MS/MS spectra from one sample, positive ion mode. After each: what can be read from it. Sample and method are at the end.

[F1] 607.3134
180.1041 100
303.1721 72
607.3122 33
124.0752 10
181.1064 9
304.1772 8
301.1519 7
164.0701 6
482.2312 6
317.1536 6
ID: Peaks explained: 303.1721 C17H23N2O3+, 301.1519 C12H21N4O5+, 180.1041 C10H14NO2+. Ion C33H43N4O7+, likely [M+H]+ of C33H42N4O7; structure open. Class: Tetrapyrroles and derivatives. Confidence 0.87. Elutes at 4.5 min.

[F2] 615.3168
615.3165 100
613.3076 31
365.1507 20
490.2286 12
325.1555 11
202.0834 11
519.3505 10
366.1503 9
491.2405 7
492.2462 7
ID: Ion C33H44N4NaO6+, likely [M+Na]+ of C33H44N4O6; structure open. Another ion of the same compound would help confirm this. Confidence 0.79. Elutes at 4.2 min.

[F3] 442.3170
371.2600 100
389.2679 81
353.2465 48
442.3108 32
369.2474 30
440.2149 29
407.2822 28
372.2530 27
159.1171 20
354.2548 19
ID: Losses from the precursor: H2O + NH3 to 407.2822. Fragment formulas: 407.2822 C24H39O5+, 389.2679 C24H37O4+, 371.2600 C24H35O3+, 353.2465 C24H33O2+. Tentative composition C24H44NO6+. Confidence 0.70. Elutes at 4.3 min.

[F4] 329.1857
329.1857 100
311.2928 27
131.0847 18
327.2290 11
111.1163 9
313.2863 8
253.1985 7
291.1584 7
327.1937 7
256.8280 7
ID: Tentative composition C17H26N2NaO3+. Another ion of the same compound would help confirm this. Elutes at 4.5 min.

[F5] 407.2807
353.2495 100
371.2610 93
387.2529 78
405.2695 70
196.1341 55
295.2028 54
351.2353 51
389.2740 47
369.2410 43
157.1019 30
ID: Losses from the precursor: H2O to 389.2740, 2 H2O to 371.2610, 3 H2O to 353.2495. Fragments: 389.2740 C24H37O4+, 371.2610 C24H35O3+, 353.2495 C24H33O2+, 157.1019 C12H13+. Ion C24H39O5+, likely [M+H]+ of C24H38O5; structure open. Elutes at 4.4 min.

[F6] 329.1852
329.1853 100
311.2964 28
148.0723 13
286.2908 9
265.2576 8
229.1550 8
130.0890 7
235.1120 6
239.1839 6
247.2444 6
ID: Tentative composition C17H26N2NaO3+. Another ion of the same compound would help confirm this. Elutes at 4.4 min.

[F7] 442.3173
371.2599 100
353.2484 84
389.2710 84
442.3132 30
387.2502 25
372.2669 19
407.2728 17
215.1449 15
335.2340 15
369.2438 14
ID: Peaks explained: 389.2710 C24H37O4+, 371.2599 C24H35O3+, 353.2484 C24H33O2+. Tentative composition C24H44NO6+. Class: Steroids and steroid derivatives. Confidence 0.65. Elutes at 4.3 min.
Possible structures for C24H40O6 [M+NH4]+ (probability): 0.21 CC(CCC(=O)O)C1CCC2C3C(O)CC4CCC(O)C(O)C4(C)C3CC(O)C12C; 0.08 CC(CCC(=O)O)C1CCC2C3C(O)CC4C(O)CC(O)CC4(C)C3CC(O)C12C; 0.05 CC(CCC(=O)O)C1CCC2C3C(O)CC4(O)CC(O)CCC4(C)C3CC(O)C12C; 0.04 CC(CCC(=O)O)C1CCC2C3C(O)CC4CCCC(O)(O)C4(C)C3CC(O)C12C; 0.62 none of these

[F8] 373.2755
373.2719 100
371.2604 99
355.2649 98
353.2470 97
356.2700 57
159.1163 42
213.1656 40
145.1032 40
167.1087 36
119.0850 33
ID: Losses from the precursor: H2O to 355.2649. Fragments: 355.2649 C24H35O2+, 213.1656 C16H21+, 167.1087 C10H15O2+, 159.1163 C12H15+, 145.1032 C11H13+, 119.0850 C9H11+. Tentative composition C24H37O3+. Confidence 0.87. Elutes at 4.5 min.

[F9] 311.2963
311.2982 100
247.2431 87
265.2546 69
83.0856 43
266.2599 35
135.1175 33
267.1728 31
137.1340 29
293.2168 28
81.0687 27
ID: Losses from the precursor: C2H6O to 265.2546. Ion C20H39O2+, likely [M+H]+ of C20H38O2; structure open. Confidence 0.74. Elutes at 4.4 min.

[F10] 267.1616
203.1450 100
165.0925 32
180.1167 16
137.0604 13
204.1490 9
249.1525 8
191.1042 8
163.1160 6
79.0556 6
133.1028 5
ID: Losses from the precursor: CH2O2 + H2O to 203.1450. Main product ions: 203.1450 C14H19O+, 165.0925 C10H13O2+. Tentative composition C15H23O4+. Confidence 0.78. Elutes at 4.5 min.

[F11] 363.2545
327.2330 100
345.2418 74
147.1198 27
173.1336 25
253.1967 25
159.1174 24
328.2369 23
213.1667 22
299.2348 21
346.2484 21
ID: Losses from the precursor: H2O to 345.2418, 2 H2O to 327.2330. Fragments: 345.2418 C22H33O3+, 327.2330 C22H31O2+, 173.1336 C13H17+. Ion C22H35O4+, likely [M+H]+ of C22H34O4; structure open. Class: Steroids and steroid derivatives. Confidence 0.82. Elutes at 4.5 min.
Possible structures (probability): 0.07 CC1C(=O)OC2CC3C4CCC5CC(O)C(O)CC5(C)C4CCC3(C)C21 as [M+H]+; 0.07 Dinorhyocholic acid, CC(C(=O)O)C1CCC2C3C(O)C(O)C4CC(O)CCC4(C)C3CCC12C as [M+H-H2O]+; 0.86 none of these

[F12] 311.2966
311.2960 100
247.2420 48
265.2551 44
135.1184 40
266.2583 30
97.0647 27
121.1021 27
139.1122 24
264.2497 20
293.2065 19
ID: Losses from the precursor: C2H6O to 265.2551. Fragment formulas: 265.2551 C18H33O+, 247.2420 C18H31+. Likely the lipid FA 18:1 ethyl ester (C20H38O2, [M+H]+). Elutes at 4.4 min.

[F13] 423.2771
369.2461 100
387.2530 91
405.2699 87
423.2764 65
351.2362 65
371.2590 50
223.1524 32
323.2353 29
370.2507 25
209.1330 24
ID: Losses from the precursor: H2O to 405.2699, 3 H2O to 369.2461. Assigned ions: 387.2530 C24H35O4+, 369.2461 C24H33O3+. Tentative composition C24H39O6+. Confidence 0.67. Elutes at 4.5 min.

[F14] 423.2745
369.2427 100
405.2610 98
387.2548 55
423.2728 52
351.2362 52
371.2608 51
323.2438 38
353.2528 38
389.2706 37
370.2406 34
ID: Losses from the precursor: 2 H2O to 387.2548, 3 H2O to 369.2427. Peaks explained: 405.2610 C24H37O5+, 387.2548 C24H35O4+, 369.2427 C24H33O3+. Tentative composition C24H39O6+. Confidence 0.89. Elutes at 4.4 min.
Possible structures for C24H38O6 [M+H]+ (probability): 0.15 CC(CCC(=O)O)C1CCC2C3C(O)CC4CC(O)CCC4(C)C3C(=O)C(O)C12C; 0.85 none of these

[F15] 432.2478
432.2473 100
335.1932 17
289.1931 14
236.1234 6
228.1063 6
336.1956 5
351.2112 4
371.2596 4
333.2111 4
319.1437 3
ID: Tentative composition C21H35N3NaO5+. A better scan would help confirm this. Confidence 0.69. Elutes at 4.4 min.

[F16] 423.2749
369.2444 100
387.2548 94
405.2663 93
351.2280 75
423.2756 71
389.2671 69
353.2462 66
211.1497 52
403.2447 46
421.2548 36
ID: Losses from the precursor: H2O to 405.2663, 2 H2O to 387.2548, 3 H2O to 369.2444. Peaks explained: 405.2663 C24H37O5+, 387.2548 C24H35O4+, 369.2444 C24H33O3+, 211.1497 C16H19+. Ion C24H39O6+, likely [M+H]+ of C24H38O6; structure open. Elutes at 4.4 min.

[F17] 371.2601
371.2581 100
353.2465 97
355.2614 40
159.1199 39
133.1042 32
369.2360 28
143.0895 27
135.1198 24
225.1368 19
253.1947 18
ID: Fragments: 353.2465 C24H33O2+, 253.1947 C19H25+. Tentative composition C24H35O3+. Elutes at 4.3 min.

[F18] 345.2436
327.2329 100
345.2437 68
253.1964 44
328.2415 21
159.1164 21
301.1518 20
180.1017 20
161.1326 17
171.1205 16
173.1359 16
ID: Losses from the precursor: H2O to 327.2329. Tentative composition C22H33O3+. Confidence 0.84. Elutes at 4.5 min.
Possible structures for C22H32O3 [M+H]+ (probability): 0.04 CC1C(=O)OC2CC3C4CCC5CC6OC6CC5(C)C4CCC3(C)C21; 0.03 CCC12CCC3C(CC=C4CC5(CCC43C)OCCO5)C1CCC2=O; 0.03 Vespertilin, CC1C(=O)OC2CC3C4CC=C5CC(O)CCC5(C)C4CCC3(C)C21; 0.90 none of these

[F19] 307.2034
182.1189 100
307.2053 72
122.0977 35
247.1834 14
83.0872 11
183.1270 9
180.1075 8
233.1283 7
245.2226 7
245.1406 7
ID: Losses from the precursor: C2H4O2 to 247.1834. Tentative composition C17H27N2O3+. A better scan would help confirm this. Confidence 0.75. Elutes at 4.5 min.

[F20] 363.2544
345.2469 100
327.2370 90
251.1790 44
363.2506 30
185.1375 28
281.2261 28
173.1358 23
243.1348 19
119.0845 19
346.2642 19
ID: Losses from the precursor: H2O to 345.2469, 2 H2O to 327.2370. Fragments: 345.2469 C22H33O3+, 327.2370 C22H31O2+, 251.1790 C19H23+. Tentative composition C22H35O4+. Confidence 0.57. Elutes at 4.5 min.

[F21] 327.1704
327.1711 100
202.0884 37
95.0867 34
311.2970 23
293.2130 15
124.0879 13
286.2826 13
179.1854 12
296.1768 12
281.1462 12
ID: Tentative composition C17H24N2NaO3+. Another ion of the same compound would help confirm this. Elutes at 4.2 min.

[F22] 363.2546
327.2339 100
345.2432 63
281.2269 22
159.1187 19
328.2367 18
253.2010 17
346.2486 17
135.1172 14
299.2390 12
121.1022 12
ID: Losses from the precursor: H2O to 345.2432, 2 H2O to 327.2339, CH2O2 + H2O to 299.2390. Assigned ions: 345.2432 C22H33O3+, 327.2339 C22H31O2+, 281.2269 C21H29+, 159.1187 C12H15+. Ion C22H35O4+, likely [M+H]+ of C22H34O4; structure open. Confidence 0.82. Elutes at 4.5 min.
Possible structures (probability): 0.07 CC1C(=O)OC2CC3C4CCC5CC(O)C(O)CC5(C)C4CCC3(C)C21 as [M+H]+; 0.07 Dinorhyocholic acid, CC(C(=O)O)C1CCC2C3C(O)C(O)C4CC(O)CCC4(C)C3CCC12C as [M+H-H2O]+; 0.86 none of these

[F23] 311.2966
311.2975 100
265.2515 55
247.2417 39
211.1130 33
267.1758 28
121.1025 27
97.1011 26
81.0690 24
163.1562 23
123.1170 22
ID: Peaks explained: 265.2515 C18H33O+, 247.2417 C18H31+, 121.1025 C9H13+. Ion C20H39O2+, likely [M+H]+ of C20H38O2; structure open. Elutes at 4.3 min.

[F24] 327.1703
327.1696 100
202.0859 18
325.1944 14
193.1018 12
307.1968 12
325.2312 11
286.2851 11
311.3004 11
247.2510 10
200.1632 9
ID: Tentative composition C17H24N2NaO3+. Another ion of the same compound would help confirm this. Elutes at 4.2 min.

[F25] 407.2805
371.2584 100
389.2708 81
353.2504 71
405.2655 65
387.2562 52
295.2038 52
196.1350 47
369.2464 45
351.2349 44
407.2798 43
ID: Losses from the precursor: H2O to 389.2708, 2 H2O to 371.2584, 3 H2O to 353.2504. Tentatively 3-Dehydrocholic acid, CC(CCC(=O)O)C1CCC2C3C(O)CC4CC(=O)CCC4(C)C3CC(O)C12C or a related isomer (C24H38O5, [M+H]+). Confidence 0.51. Elutes at 4.4 min.
Possible structures for C24H38O5 [M+H]+ (probability): 0.24 3-Dehydrocholic acid, CC(CCC(=O)O)C1CCC2C3C(O)CC4CC(=O)CCC4(C)C3CC(O)C12C; 0.76 none of these

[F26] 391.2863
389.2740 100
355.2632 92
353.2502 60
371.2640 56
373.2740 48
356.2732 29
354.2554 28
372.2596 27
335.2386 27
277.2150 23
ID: Losses from the precursor: H2O to 373.2740, 2 H2O to 355.2632. Fragment formulas: 373.2740 C24H37O3+, 355.2632 C24H35O2+, 277.2150 C18H29O2+. Composition C24H39O4+; not identified further. Confidence 1.00. Elutes at 4.5 min.

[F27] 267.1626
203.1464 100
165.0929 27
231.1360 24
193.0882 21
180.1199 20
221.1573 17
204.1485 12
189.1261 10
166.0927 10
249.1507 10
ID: Losses from the precursor: H2O to 249.1507, CH2O2 to 221.1573, CH2O2 + H2O to 203.1464. Tentative composition C15H23O4+. A better scan would help confirm this. Confidence 0.81. Elutes at 4.5 min.

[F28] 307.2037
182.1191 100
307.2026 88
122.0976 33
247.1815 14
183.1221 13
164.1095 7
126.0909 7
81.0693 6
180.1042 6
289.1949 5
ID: Losses from the precursor: C2H4O2 to 247.1815. Assigned ions: 247.1815 C15H23N2O+, 182.1191 C10H16NO2+, 164.1095 C10H14NO+, 126.0909 C7H12NO+, 122.0976 C8H12N+, 81.0693 C6H9+. Tentative composition C17H27N2O3+. Confidence 0.51. Elutes at 4.4 min.

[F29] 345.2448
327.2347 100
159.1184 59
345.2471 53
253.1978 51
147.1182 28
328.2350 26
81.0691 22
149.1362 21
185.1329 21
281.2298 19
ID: Losses from the precursor: H2O to 327.2347, CH2O2 + H2O to 281.2298. Fragment formulas: 327.2347 C22H31O2+, 253.1978 C19H25+, 159.1184 C12H15+. Tentative composition C22H33O3+. Confidence 0.55. Elutes at 4.5 min.

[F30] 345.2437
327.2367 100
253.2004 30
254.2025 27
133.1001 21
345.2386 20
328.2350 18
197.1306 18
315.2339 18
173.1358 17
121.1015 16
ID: Losses from the precursor: H2O to 327.2367, CH2O to 315.2339. Composition C22H33O3+; not identified further. A better scan would help confirm this. Elutes at 4.4 min.

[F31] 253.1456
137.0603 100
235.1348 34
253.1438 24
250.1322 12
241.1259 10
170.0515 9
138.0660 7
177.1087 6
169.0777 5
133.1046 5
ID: Losses from the precursor: H2O to 235.1348. Tentative composition C14H21O4+. A better scan would help confirm this. Confidence 0.72. Elutes at 4.3 min.

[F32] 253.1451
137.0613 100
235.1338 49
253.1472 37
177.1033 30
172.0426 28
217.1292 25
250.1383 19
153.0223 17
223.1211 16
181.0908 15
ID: Losses from the precursor: H2O to 235.1338. Tentative composition C14H21O4+. A better scan would help confirm this. Confidence 0.80. Elutes at 4.4 min.

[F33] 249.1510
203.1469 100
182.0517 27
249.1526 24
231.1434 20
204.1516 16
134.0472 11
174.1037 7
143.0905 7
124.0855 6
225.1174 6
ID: Losses from the precursor: CH2O2 to 203.1469. Composition C15H21O3+; not identified further. A better scan would help confirm this. Elutes at 4.5 min.

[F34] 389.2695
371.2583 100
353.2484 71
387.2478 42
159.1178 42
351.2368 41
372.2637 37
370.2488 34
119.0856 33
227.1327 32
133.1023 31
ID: Losses from the precursor: H2O to 371.2583, 2 H2O to 353.2484. Assigned ions: 371.2583 C24H35O3+, 353.2484 C24H33O2+. Composition C24H37O4+; not identified further. Elutes at 4.2 min.

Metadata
Source: Mus musculus
MS platform: maXis
This injection: strain: C57Bl/6; extract: ethanol-water (9:1); material: feces; method: reverse phase C18, ESI positive, maXis Impact HD; genotype: Cd8a knockout; treatment: high-fat diet; antibiotics: none; time: 11 months; health: obese, CD8KO
Dataset: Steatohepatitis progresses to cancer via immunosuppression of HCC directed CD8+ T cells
